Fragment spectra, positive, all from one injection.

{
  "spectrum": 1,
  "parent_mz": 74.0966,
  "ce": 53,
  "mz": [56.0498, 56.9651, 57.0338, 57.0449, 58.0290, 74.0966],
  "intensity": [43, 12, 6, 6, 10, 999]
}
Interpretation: Composition C4H12N+; not identified further. RT = 1270 s

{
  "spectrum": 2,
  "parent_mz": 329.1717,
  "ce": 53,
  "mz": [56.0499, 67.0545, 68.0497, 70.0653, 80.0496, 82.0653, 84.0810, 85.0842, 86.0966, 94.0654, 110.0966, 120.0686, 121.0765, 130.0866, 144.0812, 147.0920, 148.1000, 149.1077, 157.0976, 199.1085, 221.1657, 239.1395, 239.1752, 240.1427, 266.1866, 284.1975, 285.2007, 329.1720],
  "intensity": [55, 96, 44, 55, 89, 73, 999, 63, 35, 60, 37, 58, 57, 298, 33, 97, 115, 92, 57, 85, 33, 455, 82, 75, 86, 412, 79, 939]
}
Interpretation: Fragments with one fitting formula: 157.0976 C7H13N2O2+, 149.1077 C9H13N2+, 147.0920 C9H11N2+, 130.0866 C6H12NO2+, 121.0765 C7H9N2+, 94.0654 C6H8N+, 84.0810 C5H10N+, 82.0653 C5H8N+, 80.0496 C5H6N+, 70.0653 C4H8N+, 67.0545 C5H7+, 56.0499 C3H6N+. Often a marker: 84.0810 (lysine or pipecolate immonium); isomers are possible. The spectrum may be mixed. RT = 1271 s

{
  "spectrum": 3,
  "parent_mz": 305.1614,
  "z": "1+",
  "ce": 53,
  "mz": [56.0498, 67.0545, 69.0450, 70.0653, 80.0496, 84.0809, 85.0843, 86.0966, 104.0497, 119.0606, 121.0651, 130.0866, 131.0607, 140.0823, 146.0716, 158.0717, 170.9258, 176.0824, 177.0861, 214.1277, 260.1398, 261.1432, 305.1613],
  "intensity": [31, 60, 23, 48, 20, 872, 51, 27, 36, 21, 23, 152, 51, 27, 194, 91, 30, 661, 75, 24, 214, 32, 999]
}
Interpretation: Ion formula probably C15H21N4O3+. Confidence 0.63. RT = 1272 s.
Peaks: 67.0545 C5H7+; 70.0653 C4H8N+; 84.0809 C5H10N+; 104.0497 C7H6N+; 130.0866 C6H12NO2+; 131.0607 C8H7N2+; 146.0716 C8H8N3+; 158.0717 C9H8N3+; 176.0824 C9H10N3O+; 260.1398 C14H18N3O2+ loss of CH3NO; 305.1613 C15H21N4O3+ precursor

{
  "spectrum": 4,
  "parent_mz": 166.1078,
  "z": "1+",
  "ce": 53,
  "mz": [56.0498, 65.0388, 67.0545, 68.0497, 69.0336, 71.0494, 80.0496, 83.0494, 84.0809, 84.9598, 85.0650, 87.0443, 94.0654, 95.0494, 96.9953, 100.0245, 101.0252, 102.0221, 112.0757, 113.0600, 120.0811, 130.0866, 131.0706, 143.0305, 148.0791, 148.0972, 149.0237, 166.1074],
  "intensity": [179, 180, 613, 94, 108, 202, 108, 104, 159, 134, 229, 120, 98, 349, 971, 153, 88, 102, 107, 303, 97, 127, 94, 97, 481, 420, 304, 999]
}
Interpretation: Ion formula probably C6H16NO4+. Confidence 0.82. RT = 1270 s.
Peaks: 56.0498 C3H6N+; 65.0388 C5H5+; 67.0545 C5H7+ loss of CH9NO4; 68.0497 C4H6N+ loss of C2H10O4; 69.0336 C4H5O+ loss of C2H11NO3; 71.0494 C4H7O+ loss of C2H9NO3; 80.0496 C5H6N+ loss of CH10O4; 83.0494 C5H7O+ loss of CH9NO3; 84.0809 C5H10N+ loss of CH6O4; 85.0650 C5H9O+ loss of CH7NO3; 87.0443 C4H7O2+ loss of C2H9NO2; 94.0654 C6H8N+ loss of H8O4; 95.0494 C6H7O+ loss of H9NO3; 112.0757 C6H10NO+ loss of 3 H2O; 113.0600 C6H9O2+ loss of 2 H2O + NH3; 130.0866 C6H12NO2+ loss of 2 H2O; 131.0706 C6H11O3+ loss of H2O + NH3; 148.0972 C6H14NO3+ loss of H2O; 166.1074 C6H16NO4+ precursor

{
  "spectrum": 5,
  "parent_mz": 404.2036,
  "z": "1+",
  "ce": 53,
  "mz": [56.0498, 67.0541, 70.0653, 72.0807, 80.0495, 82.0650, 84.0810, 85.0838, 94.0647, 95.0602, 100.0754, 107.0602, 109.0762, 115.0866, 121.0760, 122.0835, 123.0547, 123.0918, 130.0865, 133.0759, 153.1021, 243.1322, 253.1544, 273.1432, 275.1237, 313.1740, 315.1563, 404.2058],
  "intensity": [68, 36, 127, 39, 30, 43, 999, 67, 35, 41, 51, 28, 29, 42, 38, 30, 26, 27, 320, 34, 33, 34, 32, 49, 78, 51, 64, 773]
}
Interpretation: Candidate ion formulas, none certain: C17H30N3O8+ (88% of fragment height). If right, neutral C17H29N3O8, [M+H]+. Under C17H30N3O8+: peaks explained: 315.1563 C14H23N2O6+, 275.1237 C11H19N2O6+, 130.0865 C6H12NO2+, 115.0866 C5H11N2O+, 100.0754 C5H10NO+, 95.0602 C5H7N2+, 84.0810 C5H10N+, 82.0650 C5H8N+, 70.0653 C4H8N+, 56.0498 C3H6N+. RT = 1272 s

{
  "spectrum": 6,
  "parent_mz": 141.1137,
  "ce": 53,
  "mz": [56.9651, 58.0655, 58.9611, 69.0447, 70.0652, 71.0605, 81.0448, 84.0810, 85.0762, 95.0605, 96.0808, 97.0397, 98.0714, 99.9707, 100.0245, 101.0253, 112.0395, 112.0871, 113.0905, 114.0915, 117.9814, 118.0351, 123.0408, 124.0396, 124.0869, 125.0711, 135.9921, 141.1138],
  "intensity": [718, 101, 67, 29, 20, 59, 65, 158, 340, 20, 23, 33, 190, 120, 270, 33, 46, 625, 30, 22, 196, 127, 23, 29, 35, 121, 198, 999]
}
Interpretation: Ion C6H13N4+, likely [M+H]+ of C6H12N4; structure open. RT = 1270 s

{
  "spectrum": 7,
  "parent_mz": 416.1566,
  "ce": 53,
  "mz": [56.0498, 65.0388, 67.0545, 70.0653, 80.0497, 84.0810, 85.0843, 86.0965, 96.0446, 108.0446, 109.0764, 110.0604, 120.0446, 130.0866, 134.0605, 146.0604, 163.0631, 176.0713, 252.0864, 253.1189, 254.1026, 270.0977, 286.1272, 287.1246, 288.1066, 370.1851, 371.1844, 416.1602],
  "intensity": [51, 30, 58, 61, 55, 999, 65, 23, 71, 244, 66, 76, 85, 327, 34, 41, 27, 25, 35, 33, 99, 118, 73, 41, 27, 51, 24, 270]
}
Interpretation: Candidate ion formulas, none certain: C18H26NO10+ (85% of fragment height). Under C18H26NO10+: main product ions: 270.0977 C12H16NO6+, 254.1026 C12H16NO5+, 67.0545 C5H7+. The spectrum may be mixed. RT = 1272 s

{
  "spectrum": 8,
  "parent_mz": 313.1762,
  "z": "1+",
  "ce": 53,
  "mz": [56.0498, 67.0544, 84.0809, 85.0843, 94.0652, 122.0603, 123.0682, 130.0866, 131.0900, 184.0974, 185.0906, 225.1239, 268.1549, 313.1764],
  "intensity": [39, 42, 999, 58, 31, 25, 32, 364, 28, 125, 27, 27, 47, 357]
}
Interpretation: Ion formula probably C15H25N2O5+. Likely class: Carboxylic acids and derivatives. Confidence 0.51. RT = 1272 s.
Peaks: 67.0544 C5H7+; 84.0809 C5H10N+; 130.0866 C6H12NO2+; 184.0974 C9H14NO3+; 268.1549 C14H22NO4+ loss of CH3NO; 313.1764 C15H25N2O5+ precursor

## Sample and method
Organism listed for the study: Mus musculus
MS platform: Thermo Q Exactive Orbitrap
Preparation in this study: Stool homogenized in 50% acetonitrile, extracted with cold methanol containing labelled internal standards; 10 uL injected on HILIC (ZIC-pHILIC) LC-MS, Q Exactive Orbitrap, full scan with polarity switching, 85-1275 m/z; IDEOM processing.
This injection: chromatography: HILIC; Merck SeQuant ZIC-pHILIC (150 x 2.1mm,5um); material: Feces
Project: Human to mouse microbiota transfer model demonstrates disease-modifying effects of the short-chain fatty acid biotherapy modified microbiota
